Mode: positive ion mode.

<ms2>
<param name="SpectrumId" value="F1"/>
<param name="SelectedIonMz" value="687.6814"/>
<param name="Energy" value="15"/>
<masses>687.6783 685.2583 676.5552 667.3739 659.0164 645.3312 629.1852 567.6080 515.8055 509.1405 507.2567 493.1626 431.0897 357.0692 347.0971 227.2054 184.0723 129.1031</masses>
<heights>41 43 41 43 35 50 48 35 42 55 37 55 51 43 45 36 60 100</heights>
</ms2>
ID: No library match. Formula: undetermined. Small ions: 129.1031 C6H13N2O+. The spectrum may be mixed. RT 792 s.

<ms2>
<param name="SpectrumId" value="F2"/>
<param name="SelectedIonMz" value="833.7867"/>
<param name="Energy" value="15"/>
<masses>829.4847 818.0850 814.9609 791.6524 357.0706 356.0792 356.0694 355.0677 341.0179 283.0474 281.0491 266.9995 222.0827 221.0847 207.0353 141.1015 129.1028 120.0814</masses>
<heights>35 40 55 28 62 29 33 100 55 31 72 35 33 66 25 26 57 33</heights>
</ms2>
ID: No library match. Formula: undetermined. Small ions: 129.1028 C6H13N2O+, 120.0814 C8H10N+. Often a marker: 120.0814 (phenylalanine immonium); isomers are possible. The spectrum may be mixed. RT 793 s.

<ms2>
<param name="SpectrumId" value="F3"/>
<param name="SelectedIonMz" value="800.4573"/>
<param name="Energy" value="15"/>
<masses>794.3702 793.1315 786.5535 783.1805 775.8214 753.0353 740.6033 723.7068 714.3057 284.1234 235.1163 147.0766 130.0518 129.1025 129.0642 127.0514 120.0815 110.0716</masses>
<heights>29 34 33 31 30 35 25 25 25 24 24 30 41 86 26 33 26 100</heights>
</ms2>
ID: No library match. Formula: undetermined. Small ions: 147.0766 C5H11N2O3+, 129.1025 C6H13N2O+, 120.0815 C8H10N+, 110.0716 C5H8N3+. Often a marker: 120.0815 (phenylalanine immonium), 110.0716 (histidine immonium); isomers are possible. The spectrum may be mixed. RT 812 s.

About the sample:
Instrument: Waters SYNAPT G2-S
